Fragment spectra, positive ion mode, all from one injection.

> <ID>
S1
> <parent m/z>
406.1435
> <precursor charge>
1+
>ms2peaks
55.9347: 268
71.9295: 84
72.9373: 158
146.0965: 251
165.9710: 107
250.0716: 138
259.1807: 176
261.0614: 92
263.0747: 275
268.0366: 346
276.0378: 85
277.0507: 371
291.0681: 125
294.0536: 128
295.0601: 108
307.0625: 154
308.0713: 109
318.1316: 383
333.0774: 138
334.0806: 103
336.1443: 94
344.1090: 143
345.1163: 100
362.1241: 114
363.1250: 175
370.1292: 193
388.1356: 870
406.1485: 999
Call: Reads as iron adduct ion (FeC17H33NO4Cl+). This scan alone may not settle the call. tR 9.9 min. Energy setting: 32.

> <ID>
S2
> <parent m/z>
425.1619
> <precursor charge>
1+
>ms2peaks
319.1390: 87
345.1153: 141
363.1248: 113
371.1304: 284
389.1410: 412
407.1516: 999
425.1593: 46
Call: Losses from the precursor: H2O to 407.1516, 2 H2O to 389.1410, 3 H2O to 371.1304. No confident formula. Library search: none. tR 9.9 min. Energy setting: 32.

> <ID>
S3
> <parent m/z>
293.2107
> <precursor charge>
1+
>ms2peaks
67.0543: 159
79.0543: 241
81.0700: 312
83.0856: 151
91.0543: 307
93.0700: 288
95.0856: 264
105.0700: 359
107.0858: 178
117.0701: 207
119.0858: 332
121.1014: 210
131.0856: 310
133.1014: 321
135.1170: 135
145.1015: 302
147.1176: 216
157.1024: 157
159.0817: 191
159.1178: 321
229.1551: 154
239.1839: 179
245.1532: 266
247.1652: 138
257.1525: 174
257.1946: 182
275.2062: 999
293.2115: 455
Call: Fragment formulas: 133.1014 C10H13+, 119.0858 C9H11+, 105.0700 C8H9+. C18H29O3+; most likely C18H28O3 as [M+H]+. No structure assigned. The spectrum may be mixed. tR 10.0 min. Energy setting: 32.

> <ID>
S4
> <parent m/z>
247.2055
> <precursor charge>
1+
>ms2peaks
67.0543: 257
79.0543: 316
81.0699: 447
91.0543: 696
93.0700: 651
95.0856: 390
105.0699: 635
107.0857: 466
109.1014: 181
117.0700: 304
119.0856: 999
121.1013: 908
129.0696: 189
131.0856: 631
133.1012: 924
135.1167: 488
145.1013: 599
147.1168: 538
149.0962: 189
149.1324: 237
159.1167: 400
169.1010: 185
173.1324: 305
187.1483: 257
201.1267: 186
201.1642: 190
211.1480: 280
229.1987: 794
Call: Composition C17H27O+; not identified further. The spectrum may be mixed. tR 10.0 min. Energy setting: 32.

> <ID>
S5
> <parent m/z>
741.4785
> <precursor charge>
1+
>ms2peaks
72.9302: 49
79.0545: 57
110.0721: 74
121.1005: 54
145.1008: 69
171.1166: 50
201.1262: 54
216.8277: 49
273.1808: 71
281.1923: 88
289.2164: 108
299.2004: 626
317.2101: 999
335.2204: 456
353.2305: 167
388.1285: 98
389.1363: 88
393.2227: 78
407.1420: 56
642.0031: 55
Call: Assigned ions: 393.2227 C29H29O+, 299.2004 C20H27O2+, 289.2164 C19H29O2+. Best ion formula, uncertain: C40H69O12+. tR 10.0 min. Energy setting: 32.

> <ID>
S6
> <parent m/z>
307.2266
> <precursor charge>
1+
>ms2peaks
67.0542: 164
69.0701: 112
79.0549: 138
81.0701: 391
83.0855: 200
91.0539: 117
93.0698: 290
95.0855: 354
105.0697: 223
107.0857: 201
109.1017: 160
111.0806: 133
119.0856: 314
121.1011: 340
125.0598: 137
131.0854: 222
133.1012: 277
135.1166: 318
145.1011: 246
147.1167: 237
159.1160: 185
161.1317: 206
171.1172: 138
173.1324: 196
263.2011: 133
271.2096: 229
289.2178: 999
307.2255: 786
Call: Composition C19H31O3+; not identified further. tR 10.0 min. Energy setting: 32.

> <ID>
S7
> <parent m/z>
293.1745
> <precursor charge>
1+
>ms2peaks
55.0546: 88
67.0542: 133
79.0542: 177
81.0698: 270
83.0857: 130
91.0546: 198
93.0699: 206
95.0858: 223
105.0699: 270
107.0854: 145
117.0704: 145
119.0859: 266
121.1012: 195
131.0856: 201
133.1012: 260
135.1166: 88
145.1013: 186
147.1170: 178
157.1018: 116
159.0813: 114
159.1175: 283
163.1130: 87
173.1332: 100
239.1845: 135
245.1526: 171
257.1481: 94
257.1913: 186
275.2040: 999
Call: Losses from the precursor: C6H10O4 to 147.1170. Fragments: 159.1175 C12H15+, 105.0699 C8H9+, 81.0698 C6H9+. Composition C17H25O4+; not identified further. tR 10.0 min. Energy setting: 32.

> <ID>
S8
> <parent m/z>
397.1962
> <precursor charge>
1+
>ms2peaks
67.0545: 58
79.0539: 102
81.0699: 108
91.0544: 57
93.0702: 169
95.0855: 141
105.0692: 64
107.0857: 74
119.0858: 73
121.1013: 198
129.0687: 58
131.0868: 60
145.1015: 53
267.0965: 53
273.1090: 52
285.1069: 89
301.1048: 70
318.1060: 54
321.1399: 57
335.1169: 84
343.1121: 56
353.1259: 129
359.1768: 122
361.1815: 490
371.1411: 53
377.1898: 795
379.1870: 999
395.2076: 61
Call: Losses from the precursor: H2O to 379.1870, HF to 377.1898. Small ions: 121.1013 C9H13+, 95.0855 C7H11+, 93.0702 C7H9+. No confident formula. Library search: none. tR 10.0 min. Energy setting: 32.

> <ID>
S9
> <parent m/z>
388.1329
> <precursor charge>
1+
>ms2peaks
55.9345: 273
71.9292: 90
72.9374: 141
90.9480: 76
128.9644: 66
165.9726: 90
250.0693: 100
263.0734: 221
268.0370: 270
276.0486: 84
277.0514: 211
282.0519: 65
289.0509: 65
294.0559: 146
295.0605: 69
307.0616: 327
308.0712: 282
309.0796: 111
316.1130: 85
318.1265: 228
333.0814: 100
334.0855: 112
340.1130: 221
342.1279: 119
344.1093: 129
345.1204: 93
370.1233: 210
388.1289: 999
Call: Reads as iron adduct ion (FeC17H31NO3Cl+). tR 10.0 min. Energy setting: 32.

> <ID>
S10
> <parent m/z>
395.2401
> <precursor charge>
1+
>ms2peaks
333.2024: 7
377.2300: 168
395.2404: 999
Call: Losses from the precursor: H2O to 377.2300. Composition C20H36NaO6+; not identified further. tR 10.0 min. Energy setting: 32.

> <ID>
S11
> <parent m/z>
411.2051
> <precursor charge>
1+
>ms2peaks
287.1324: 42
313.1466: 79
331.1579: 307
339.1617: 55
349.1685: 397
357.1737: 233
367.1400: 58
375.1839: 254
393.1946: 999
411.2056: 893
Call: Losses from the precursor: H2O to 393.1946, 2 H2O to 375.1839, 3 H2O to 357.1737. No confident formula. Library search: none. tR 10.0 min. Energy setting: 32.

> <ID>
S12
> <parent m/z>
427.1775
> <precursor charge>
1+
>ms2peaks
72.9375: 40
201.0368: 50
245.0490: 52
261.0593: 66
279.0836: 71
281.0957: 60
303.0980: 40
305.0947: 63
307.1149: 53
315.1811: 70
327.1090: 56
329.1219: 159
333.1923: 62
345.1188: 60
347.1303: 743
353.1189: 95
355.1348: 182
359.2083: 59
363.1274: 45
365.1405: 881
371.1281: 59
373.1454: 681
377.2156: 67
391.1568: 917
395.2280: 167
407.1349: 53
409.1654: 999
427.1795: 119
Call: Losses from the precursor: 2 H2O to 391.1568, 3 H2O to 373.1454. No confident formula. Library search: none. tR 10.0 min. Energy setting: 32.

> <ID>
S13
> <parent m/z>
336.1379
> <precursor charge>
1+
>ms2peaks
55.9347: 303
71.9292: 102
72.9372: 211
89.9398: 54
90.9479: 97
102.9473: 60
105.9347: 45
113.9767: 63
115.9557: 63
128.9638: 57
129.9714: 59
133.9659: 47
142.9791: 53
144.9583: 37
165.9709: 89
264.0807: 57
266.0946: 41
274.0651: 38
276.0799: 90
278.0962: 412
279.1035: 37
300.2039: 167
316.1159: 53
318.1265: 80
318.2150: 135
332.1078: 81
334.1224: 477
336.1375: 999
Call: Reads as iron adduct ion (FeC17H28O3+). The spectrum may be mixed. tR 10.0 min. Energy setting: 32.

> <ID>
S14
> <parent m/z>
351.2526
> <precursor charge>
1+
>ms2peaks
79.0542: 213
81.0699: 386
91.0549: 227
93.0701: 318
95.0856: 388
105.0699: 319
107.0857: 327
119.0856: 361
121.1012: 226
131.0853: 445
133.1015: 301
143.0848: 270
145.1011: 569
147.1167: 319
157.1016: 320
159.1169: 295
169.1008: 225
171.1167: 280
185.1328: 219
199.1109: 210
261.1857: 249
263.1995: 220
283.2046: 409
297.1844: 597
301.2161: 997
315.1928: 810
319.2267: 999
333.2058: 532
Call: Losses from the precursor: CH4O to 319.2267. Small ions: 145.1011 C11H13+, 131.0853 C10H11+, 95.0856 C7H11+. No confident formula. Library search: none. The spectrum may be mixed. tR 10.0 min. Energy setting: 32.

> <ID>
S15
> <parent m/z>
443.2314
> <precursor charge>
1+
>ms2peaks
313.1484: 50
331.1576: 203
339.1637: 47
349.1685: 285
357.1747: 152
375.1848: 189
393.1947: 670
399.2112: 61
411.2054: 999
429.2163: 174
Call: Losses from the precursor: CH4O to 411.2054. Tentative formulas, best first: C19H39O9S+, score 0.11. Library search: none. tR 10.0 min. Energy setting: 32.

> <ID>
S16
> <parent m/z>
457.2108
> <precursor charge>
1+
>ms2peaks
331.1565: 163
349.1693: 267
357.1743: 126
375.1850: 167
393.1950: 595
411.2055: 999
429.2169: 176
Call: Losses from the precursor: CO to 429.2169, CH2O2 to 411.2055, CH2O2 + H2O to 393.1950. Tentative formulas, best first: C19H37O10S+, score 0.13. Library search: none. tR 10.0 min. Energy setting: 32.

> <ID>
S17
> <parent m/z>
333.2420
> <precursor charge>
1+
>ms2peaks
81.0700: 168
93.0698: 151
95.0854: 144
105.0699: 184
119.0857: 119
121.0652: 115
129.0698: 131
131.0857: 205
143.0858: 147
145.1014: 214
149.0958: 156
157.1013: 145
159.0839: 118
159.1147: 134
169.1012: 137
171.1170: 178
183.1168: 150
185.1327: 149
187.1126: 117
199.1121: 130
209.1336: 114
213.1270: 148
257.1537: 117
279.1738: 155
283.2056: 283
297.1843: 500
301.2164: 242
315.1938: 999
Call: Best ion formula, uncertain: C21H33O3+. The spectrum may be mixed. tR 10.0 min. Energy setting: 32.

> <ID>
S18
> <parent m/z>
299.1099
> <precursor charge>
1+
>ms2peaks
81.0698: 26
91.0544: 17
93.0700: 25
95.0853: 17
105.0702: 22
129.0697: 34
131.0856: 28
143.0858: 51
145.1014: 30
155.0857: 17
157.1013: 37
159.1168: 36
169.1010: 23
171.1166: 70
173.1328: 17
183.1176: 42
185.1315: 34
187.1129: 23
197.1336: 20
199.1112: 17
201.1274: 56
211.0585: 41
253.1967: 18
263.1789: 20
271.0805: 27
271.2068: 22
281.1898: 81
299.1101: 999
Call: Best ion formula, uncertain: C12H20NaO7+. The spectrum may be mixed. tR 10.0 min. Energy setting: 32.

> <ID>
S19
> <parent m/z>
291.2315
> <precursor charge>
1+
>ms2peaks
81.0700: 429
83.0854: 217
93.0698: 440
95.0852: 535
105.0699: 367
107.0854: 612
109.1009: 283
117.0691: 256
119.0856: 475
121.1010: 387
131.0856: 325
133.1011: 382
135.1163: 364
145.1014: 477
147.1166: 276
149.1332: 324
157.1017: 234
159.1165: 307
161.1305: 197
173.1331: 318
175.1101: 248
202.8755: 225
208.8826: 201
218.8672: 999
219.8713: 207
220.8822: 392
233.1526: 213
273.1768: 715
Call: Small ions: 145.1014 C11H13+, 107.0854 C8H11+, 95.0852 C7H11+. No confident formula. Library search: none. tR 10.0 min. Energy setting: 32.

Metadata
Organism or sample type: Homo sapiens
Mass spectrometer: Thermo Q Exactive HF-X Orbitrap
Birth outcome: Not-live birth
Material: seminal plasma
Clinical group: normal semen quality
Sample: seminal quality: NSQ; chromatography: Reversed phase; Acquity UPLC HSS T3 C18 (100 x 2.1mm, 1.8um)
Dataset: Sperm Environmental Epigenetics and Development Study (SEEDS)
